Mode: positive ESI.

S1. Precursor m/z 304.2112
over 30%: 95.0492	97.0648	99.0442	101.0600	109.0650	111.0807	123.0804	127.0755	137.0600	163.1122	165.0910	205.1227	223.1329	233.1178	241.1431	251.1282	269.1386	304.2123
Best ion formula, uncertain: C15H30NO5+. Another ion of the same compound would help confirm this. Confidence 0.51. RT 1.8 min.

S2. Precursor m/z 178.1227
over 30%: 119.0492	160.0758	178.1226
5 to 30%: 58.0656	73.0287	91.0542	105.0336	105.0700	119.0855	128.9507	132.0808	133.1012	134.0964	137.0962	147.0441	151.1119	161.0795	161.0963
Mass differences fit NH3 to 161.0963, CH3NO to 133.1012, C2H6O to 132.0808, C3H9N to 119.0492. Ion C11H16NO+, likely [M]+ of C11H16NO; structure open. Confidence 0.74. RT 1.6 min.
Possible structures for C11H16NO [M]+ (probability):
(2-formylphenyl)methyl-trimethylazanium, C[N+](C)(C)Cc1ccccc1C=O (0.19)
(3-formylphenyl)methyl-trimethylazanium, C[N+](C)(C)Cc1cccc(C=O)c1 (0.05)
trimethyl(phenacyl)azanium, C[N+](C)(C)CC(=O)c1ccccc1 (0.03)
none of these (0.73)

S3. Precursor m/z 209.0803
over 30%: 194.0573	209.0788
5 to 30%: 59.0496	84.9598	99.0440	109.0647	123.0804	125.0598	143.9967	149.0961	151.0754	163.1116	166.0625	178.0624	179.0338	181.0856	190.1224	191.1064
Mass differences fit CO to 181.0856, C3H2O3 to 123.0804. Low-mass fragments fit 59.0496 C3H7O+. RT 1.7 min.

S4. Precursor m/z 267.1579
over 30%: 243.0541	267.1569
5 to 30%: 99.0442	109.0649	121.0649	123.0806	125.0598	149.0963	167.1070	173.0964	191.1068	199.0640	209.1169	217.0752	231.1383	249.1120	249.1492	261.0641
Unassigned. RT 1.9 min.

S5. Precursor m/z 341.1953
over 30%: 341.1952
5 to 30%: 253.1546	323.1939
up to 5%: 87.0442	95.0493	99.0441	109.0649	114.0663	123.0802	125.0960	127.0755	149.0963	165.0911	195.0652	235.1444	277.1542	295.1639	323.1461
Best ion formula, uncertain: C18H29O6+. A better scan would help confirm this. Confidence 0.81. RT 1.9 min.

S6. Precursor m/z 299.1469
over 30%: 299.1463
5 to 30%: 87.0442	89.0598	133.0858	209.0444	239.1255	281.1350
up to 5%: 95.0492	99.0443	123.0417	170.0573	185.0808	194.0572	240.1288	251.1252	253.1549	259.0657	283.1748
Mass differences fit C2H4O2 to 239.1255. Ion C13H24NaO6+, likely [M+Na]+ of C13H24O6; structure open. A better scan would help confirm this. Confidence 0.84. RT 1.7 min.

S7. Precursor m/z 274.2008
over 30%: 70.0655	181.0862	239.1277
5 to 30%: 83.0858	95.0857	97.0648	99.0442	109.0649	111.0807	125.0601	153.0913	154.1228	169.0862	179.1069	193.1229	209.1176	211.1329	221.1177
Best ion formula, uncertain: C14H28NO4+. Confidence 0.81. RT 1.9 min.

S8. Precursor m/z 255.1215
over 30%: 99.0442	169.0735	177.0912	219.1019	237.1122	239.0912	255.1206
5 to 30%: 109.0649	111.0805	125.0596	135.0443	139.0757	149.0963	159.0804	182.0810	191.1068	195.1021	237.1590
Mass differences fit H2O to 237.1122. RT 1.9 min.

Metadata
Species: Homo sapiens
Acquired on: Q Exactive
Study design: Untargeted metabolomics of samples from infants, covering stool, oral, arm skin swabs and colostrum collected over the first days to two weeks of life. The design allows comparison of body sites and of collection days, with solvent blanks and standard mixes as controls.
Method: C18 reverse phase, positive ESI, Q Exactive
Time: day 5
Material: oral cavity swab
Extract: ethanol-water (9:1)
